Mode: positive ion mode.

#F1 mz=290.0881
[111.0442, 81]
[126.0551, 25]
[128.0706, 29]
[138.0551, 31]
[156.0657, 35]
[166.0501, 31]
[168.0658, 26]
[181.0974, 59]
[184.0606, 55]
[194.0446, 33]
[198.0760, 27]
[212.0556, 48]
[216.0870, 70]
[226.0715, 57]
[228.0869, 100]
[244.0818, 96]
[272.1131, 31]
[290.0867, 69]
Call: Likely formula C11H15NO8 ([M+H]+, ion C11H16NO8+). Retention 0.6 min.
Peaks: m/z 111.0442 C6H7O2+; m/z 126.0551 C6H8NO2+; m/z 128.0706 C6H10NO2+; m/z 138.0551 C7H8NO2+; m/z 156.0657 C7H10NO3+; m/z 166.0501 C8H8NO3+; m/z 168.0658 C8H10NO3+; m/z 184.0606 C8H10NO4+; m/z 194.0446 C9H8NO4+ (C2H8O4 lost); m/z 198.0760 C9H12NO4+ (C2H4O4 lost); m/z 212.0556 C9H10NO5+ (C2H6O3 lost); m/z 216.0870 C9H14NO5+ (C2H2O3 lost); m/z 226.0715 C10H12NO5+ (CH2O2 + H2O lost); m/z 228.0869 C10H14NO5+ (CH2O3 lost); m/z 244.0818 C10H14NO6+ (CH2O2 lost); m/z 290.0867 precursor
Ranked candidates for C11H15NO8 [M+H]+: COC1=C(NC(CO)C(=O)O)CC(O)(C(=O)O)CC1=O (in silico) 7%; COC1=C(NC(C(=O)O)C(=O)O)CC(O)(CO)CC1=O (in silico) 3%; not listed 90%

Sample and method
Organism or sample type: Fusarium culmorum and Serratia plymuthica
MS platform: Q-Exactive
Preparation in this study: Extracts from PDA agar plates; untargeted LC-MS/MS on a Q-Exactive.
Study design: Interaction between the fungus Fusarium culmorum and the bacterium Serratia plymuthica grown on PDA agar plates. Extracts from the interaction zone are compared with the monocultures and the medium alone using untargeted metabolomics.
Treatment: co-culture interaction zone
Medium: PDA agar
Project: Fusarium - Serratia Interaction
Accession: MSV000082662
